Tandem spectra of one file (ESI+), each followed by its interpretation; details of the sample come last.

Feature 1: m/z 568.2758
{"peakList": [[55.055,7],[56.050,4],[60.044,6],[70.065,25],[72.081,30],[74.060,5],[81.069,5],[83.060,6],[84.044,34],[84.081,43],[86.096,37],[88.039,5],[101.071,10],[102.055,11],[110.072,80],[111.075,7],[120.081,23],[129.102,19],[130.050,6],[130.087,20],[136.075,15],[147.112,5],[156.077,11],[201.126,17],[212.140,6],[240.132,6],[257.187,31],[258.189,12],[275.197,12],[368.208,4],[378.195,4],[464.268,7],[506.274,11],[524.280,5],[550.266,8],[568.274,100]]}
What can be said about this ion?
Formula candidates: C29H38N5O7+ (93% of fragment height). By mass alone: 156.077 C6H10N3O2+, 136.075 C8H10NO+, 130.087 C6H12NO2+, 130.050 C5H8NO3+, 129.102 C6H13N2O+, 120.081 C8H10N+, 110.072 C5H8N3+, 102.055 C4H8NO2+, 101.071 C4H9N2O+, 88.039 C3H6NO2+, 86.096 C5H12N+, 84.081 C5H10N+, 84.044 C4H6NO+, 83.060 C4H7N2+, 81.069 C6H9+, 74.060 C3H8NO+, 72.081 C4H10N+, 70.065 C4H8N+, 60.044 C2H6NO+, 56.050 C3H6N+, 55.055 C4H7+. Possible markers: 136.075 (tyrosine immonium), 120.081 (phenylalanine immonium), 110.072 (histidine immonium). The spectrum may be mixed. Eluted at 7.5 min. Collision energy 32.

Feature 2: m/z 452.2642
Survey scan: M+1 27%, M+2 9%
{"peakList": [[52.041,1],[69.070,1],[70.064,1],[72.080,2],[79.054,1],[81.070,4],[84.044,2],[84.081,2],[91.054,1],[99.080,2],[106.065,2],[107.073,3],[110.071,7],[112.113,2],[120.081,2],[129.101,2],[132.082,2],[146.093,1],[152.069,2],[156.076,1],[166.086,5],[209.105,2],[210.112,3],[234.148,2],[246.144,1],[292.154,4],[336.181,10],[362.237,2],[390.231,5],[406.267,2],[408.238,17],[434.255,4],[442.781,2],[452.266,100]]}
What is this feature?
Ion formula probably C24H38NO7+. Eluted at 7.6 min. Collision energy 32.
Annotated peaks: m/z 69.070 C5H9+; m/z 70.064 C4H8N+; m/z 72.080 C4H10N+; m/z 79.054 C6H7+; m/z 81.070 C6H9+; m/z 84.044 C4H6NO+; m/z 84.081 C5H10N+; m/z 91.054 C7H7+; m/z 99.080 C6H11O+; m/z 106.065 C7H8N+; m/z 107.073 C7H9N+•; m/z 112.113 C7H14N+; m/z 120.081 C8H10N+; m/z 166.086 C9H12NO2+; m/z 210.112 C11H16NO3+; m/z 234.148 C14H20NO2+; m/z 292.154 C16H22NO4+ (loss of C8H16O3); m/z 336.181 C18H26NO5+ (loss of C6H12O2); m/z 408.238 C22H34NO6+ (loss of C2H4O); m/z 434.255 C24H36NO6+ (loss of H2O); m/z 452.266 C24H38NO7+ (precursor)

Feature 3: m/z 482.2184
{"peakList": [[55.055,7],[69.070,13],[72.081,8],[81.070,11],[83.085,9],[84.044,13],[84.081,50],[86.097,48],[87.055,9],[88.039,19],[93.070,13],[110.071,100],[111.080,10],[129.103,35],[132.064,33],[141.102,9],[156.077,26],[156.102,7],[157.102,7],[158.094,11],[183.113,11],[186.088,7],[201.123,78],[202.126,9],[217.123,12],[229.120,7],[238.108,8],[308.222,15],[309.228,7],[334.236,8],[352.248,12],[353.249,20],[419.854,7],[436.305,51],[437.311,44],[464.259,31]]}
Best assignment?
By mass alone: 157.102 C12H13+, 156.102 C8H14NO2+, 156.077 C6H10N3O2+, 141.102 C7H13N2O+, 129.103 C6H13N2O+, 111.080 C7H11O+, 110.071 C5H8N3+, 93.070 C7H9+, 88.039 C3H6NO2+, 87.055 C3H7N2O+, 86.097 C5H12N+, 84.081 C5H10N+, 84.044 C4H6NO+, 83.085 C6H11+, 81.070 C6H9+, 72.081 C4H10N+, 69.070 C5H9+, 55.055 C4H7+. Possible markers: 110.071 (histidine immonium), 86.097 (leucine or isoleucine immonium), 84.081 (lysine or pipecolate immonium). The spectrum may be mixed. Eluted at 7.6 min. Collision energy 32.

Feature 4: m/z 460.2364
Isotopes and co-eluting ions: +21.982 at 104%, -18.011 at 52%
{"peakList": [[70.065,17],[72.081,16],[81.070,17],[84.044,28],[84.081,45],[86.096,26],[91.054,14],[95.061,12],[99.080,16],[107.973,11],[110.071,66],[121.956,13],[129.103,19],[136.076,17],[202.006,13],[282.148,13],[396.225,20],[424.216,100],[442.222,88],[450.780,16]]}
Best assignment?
Neutral losses: 2 H2O to 424.216. By mass alone: 136.076 C8H10NO+, 129.103 C6H13N2O+, 110.071 C5H8N3+, 95.061 C5H7N2+, 86.096 C5H12N+, 84.081 C5H10N+, 84.044 C4H6NO+, 81.070 C6H9+, 72.081 C4H10N+, 70.065 C4H8N+. Possible markers: 136.076 (tyrosine immonium), 110.071 (histidine immonium), 86.096 (leucine or isoleucine immonium). Eluted at 7.6 min. Collision energy 32.

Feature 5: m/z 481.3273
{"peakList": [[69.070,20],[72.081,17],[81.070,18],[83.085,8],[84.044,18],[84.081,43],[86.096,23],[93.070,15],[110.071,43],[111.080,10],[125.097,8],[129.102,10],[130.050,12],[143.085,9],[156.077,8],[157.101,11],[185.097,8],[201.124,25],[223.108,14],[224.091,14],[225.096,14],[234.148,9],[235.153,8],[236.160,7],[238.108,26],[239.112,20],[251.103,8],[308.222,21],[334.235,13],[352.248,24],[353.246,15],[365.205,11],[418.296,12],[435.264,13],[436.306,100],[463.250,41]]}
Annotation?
The ion is C26H45N2O6+. A better scan would help confirm this. The spectrum may be mixed. Eluted at 7.6 min. Collision energy 32.
Annotated peaks: m/z 69.070 C5H9+; m/z 72.081 C4H10N+; m/z 81.070 C6H9+; m/z 83.085 C6H11+; m/z 84.044 C4H6NO+; m/z 84.081 C5H10N+; m/z 86.096 C5H12N+; m/z 93.070 C7H9+; m/z 111.080 C7H11O+; m/z 129.102 C6H13N2O+; m/z 130.050 C5H8NO3+; m/z 143.085 C11H11+; m/z 157.101 C12H13+; m/z 185.097 C13H13O+; m/z 201.124 C9H17N2O3+; m/z 223.108 C11H15N2O3+; m/z 224.091 C11H14NO4+; m/z 238.108 C12H16NO4+; m/z 251.103 C12H15N2O4+; m/z 308.222 C18H30NO3+ (loss of C8H15NO3); m/z 352.248 C20H34NO4+ (loss of C6H11NO2); m/z 418.296 C25H40NO4+ (loss of CH5NO2); m/z 436.306 C25H42NO5+ (loss of CH3NO)

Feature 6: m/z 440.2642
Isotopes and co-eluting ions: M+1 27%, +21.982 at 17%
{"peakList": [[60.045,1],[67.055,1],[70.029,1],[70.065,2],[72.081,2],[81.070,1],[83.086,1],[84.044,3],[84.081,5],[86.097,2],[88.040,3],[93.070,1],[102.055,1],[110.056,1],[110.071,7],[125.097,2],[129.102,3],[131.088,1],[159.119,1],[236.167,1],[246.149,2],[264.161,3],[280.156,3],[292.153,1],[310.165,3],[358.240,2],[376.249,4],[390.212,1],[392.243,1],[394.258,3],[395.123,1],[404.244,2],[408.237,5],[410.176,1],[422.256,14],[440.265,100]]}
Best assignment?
Ion formula probably C23H38NO7+. Eluted at 7.6 min. Collision energy 32.
Annotated peaks: m/z 60.045 C2H6NO+; m/z 67.055 C5H7+; m/z 70.029 C3H4NO+; m/z 70.065 C4H8N+; m/z 72.081 C4H10N+; m/z 81.070 C6H9+; m/z 83.086 C6H11+; m/z 84.044 C4H6NO+; m/z 84.081 C5H10N+; m/z 86.097 C5H12N+; m/z 88.040 C3H6NO2+; m/z 93.070 C7H9+; m/z 102.055 C4H8NO2+; m/z 125.097 C8H13O+; m/z 246.149 C15H20NO2+ (loss of C8H18O5); m/z 310.165 C16H24NO5+ (loss of C7H14O2); m/z 376.249 C22H34NO4+ (loss of CH2O2 + H2O); m/z 392.243 C22H34NO5+ (loss of CH4O2); m/z 394.258 C22H36NO5+ (loss of CH2O2); m/z 404.244 C23H34NO5+ (loss of 2 H2O); m/z 408.237 C22H34NO6+ (loss of CH4O); m/z 422.256 C23H36NO6+ (loss of H2O); m/z 440.265 C23H38NO7+ (precursor)

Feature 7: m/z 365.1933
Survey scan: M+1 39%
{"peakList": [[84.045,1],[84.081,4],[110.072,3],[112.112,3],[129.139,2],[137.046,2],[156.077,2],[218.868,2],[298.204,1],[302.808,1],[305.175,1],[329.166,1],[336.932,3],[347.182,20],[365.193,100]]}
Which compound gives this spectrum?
Formula candidates: C16H25N6O4+ (55% of fragment height). The first would be C16H24N6O4 as [M+H]+. Under C16H25N6O4+: fragments: 347.182 C16H23N6O3+, 156.077 C6H10N3O2+, 137.046 C5H5N4O+, 129.139 C7H17N2+, 112.112 C7H14N+, 110.072 C5H8N3+, 84.081 C5H10N+, 84.045 C4H6NO+. Neutral losses: H2O to 347.182. Eluted at 7.6 min. Collision energy 32.

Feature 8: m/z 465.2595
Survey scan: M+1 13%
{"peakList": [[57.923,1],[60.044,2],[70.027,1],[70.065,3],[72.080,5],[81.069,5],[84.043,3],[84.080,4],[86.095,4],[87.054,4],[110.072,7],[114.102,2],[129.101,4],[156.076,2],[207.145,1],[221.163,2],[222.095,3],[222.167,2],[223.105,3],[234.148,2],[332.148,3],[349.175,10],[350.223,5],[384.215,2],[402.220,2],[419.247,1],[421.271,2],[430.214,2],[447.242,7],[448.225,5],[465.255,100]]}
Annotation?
Neutral losses: CO2 to 421.271. By mass alone: 70.065 C4H8N+, 60.044 C2H6NO+. Possible markers: 70.065 (proline immonium). Eluted at 7.6 min. Collision energy 32.

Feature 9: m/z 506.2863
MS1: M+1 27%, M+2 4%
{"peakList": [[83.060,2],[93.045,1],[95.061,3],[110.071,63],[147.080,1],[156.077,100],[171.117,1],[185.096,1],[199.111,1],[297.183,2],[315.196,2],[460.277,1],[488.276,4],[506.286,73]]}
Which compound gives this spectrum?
C26H40N3O7+; most likely C26H39N3O7 as [M+H]+. No structure assigned. Eluted at 7.6 min. Collision energy 32.
Annotated peaks: m/z 110.071 C5H8N3+; m/z 156.077 C6H10N3O2+; m/z 506.286 C26H40N3O7+ (precursor)

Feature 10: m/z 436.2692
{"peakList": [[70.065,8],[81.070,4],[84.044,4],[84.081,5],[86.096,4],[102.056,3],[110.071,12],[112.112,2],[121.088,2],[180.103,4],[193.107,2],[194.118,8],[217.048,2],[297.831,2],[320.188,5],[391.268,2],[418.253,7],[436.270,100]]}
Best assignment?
Ion formula probably C24H38NO6+. The spectrum may be mixed. Eluted at 7.6 min. Collision energy 32.
Annotated peaks: m/z 70.065 C4H8N+; m/z 81.070 C6H9+; m/z 84.044 C4H6NO+; m/z 84.081 C5H10N+; m/z 86.096 C5H12N+; m/z 102.056 C4H8NO2+; m/z 112.112 C7H14N+; m/z 180.103 C10H14NO2+; m/z 193.107 C8H17O5+; m/z 194.118 C11H16NO2+; m/z 436.270 C24H38NO6+ (precursor)

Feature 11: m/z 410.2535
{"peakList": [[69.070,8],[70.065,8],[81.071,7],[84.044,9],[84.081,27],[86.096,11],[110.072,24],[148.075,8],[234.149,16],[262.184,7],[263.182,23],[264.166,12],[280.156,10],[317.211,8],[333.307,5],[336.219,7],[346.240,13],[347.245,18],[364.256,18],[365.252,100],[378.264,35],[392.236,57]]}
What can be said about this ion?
The ion is C22H36NO6+. A better scan would help confirm this. The spectrum may be mixed. Eluted at 7.6 min. Collision energy 32.

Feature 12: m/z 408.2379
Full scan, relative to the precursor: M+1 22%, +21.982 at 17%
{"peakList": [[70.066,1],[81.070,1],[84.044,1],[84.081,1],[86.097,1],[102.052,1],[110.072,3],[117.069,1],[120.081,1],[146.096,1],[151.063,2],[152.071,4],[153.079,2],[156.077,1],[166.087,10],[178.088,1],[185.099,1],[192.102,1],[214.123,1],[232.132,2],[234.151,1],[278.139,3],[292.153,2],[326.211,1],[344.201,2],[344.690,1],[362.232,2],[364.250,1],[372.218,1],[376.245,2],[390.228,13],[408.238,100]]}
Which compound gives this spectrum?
C22H34NO6+; most likely C22H33NO6 as [M+H]+. No structure assigned. Eluted at 7.6 min. Collision energy 32.
Annotated peaks: m/z 70.066 C4H8N+; m/z 81.070 C6H9+; m/z 84.044 C4H6NO+; m/z 84.081 C5H10N+; m/z 86.097 C5H12N+; m/z 117.069 C9H9+; m/z 120.081 C8H10N+; m/z 146.096 C10H12N+; m/z 151.063 C8H9NO2+•; m/z 152.071 C8H10NO2+; m/z 153.079 C8H11NO2+•; m/z 166.087 C9H12NO2+; m/z 192.102 C11H14NO2+; m/z 214.123 C14H16NO+ (loss of C8H18O5); m/z 278.139 C15H20NO4+ (loss of C7H14O2); m/z 326.211 C21H28NO2+ (loss of CH6O4); m/z 362.232 C21H32NO4+ (loss of CH2O2); m/z 372.218 C22H30NO4+ (loss of 2 H2O); m/z 390.228 C22H32NO5+ (loss of H2O); m/z 408.238 C22H34NO6+ (precursor)

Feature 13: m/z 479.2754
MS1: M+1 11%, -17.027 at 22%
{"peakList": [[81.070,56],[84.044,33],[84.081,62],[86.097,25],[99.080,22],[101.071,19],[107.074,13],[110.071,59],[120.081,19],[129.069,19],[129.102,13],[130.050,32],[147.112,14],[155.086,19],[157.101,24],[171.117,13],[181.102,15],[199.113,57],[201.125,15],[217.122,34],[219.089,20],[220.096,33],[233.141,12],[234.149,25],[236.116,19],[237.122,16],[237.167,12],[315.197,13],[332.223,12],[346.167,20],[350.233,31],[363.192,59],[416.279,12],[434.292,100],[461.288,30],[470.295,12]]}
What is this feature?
Ion formula probably C25H39N2O7+. A better scan would help confirm this. Eluted at 7.6 min. Collision energy 32.
Annotated peaks: m/z 81.070 C6H9+; m/z 84.044 C4H6NO+; m/z 84.081 C5H10N+; m/z 86.097 C5H12N+; m/z 99.080 C6H11O+; m/z 101.071 C4H9N2O+; m/z 107.074 C7H9N+•; m/z 120.081 C8H10N+; m/z 129.102 C6H13N2O+; m/z 130.050 C5H8NO3+; m/z 147.112 C6H15N2O2+; m/z 155.086 C12H11+; m/z 157.101 C12H13+; m/z 171.117 C13H15+; m/z 181.102 C14H13+; m/z 199.113 C14H15O+; m/z 217.122 C14H17O2+; m/z 219.089 C12H13NO3+•; m/z 220.096 C12H14NO3+; m/z 233.141 C14H19NO2+•; m/z 234.149 C14H20NO2+; m/z 236.116 C12H16N2O3+•; m/z 315.197 C20H27O3+ (loss of C5H12N2O4); m/z 332.223 C20H30NO3+ (loss of C5H9NO4); m/z 346.167 C19H24NO5+ (loss of C6H15NO2); m/z 350.233 C20H32NO4+ (loss of C5H7NO3); m/z 363.192 C19H27N2O5+ (loss of C6H12O2)

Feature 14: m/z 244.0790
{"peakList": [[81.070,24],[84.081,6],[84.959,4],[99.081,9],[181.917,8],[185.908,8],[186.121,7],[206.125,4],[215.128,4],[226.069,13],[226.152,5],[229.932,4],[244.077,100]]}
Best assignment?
Formula candidates: C14H14NOS+ (43% of fragment height). The first would be C14H13NOS as [M+H]+. Under C14H14NOS+: main product ions: 226.069 C14H12NS+, 81.070 C6H9+. Neutral losses: H2O to 226.069. The spectrum may be mixed. Eluted at 7.6 min. Collision energy 32.

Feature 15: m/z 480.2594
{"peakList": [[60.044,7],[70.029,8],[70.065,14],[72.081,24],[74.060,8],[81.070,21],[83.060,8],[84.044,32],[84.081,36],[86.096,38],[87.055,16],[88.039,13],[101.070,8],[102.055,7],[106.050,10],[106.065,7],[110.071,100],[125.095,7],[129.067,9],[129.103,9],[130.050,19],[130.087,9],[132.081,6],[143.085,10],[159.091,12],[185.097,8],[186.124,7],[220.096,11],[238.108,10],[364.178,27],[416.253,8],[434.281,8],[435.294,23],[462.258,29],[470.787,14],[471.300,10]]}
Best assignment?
The ion is C25H38NO8+. A better scan would help confirm this. The spectrum may be mixed. Eluted at 7.6 min. Collision energy 32.

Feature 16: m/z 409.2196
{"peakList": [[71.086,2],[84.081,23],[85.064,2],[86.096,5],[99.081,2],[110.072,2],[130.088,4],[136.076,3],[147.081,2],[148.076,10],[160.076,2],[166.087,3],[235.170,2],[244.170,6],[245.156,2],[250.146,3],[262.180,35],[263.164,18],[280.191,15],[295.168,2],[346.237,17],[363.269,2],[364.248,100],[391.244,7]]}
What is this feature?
By mass alone: 86.096 C5H12N+, 84.081 C5H10N+. Possible markers: 84.081 (lysine or pipecolate immonium). The spectrum may be mixed. Eluted at 7.6 min. Collision energy 32.

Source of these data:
Organism or sample type: Homo sapiens
Mass spectrometer: Thermo Q Exactive HF-X Orbitrap
Study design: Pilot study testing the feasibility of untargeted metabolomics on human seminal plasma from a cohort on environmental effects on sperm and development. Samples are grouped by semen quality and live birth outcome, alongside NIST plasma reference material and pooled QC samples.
Sample: clinical group: low semen quality; birth outcome: Not-live birth; material: seminal plasma; seminal quality: LSQ
Data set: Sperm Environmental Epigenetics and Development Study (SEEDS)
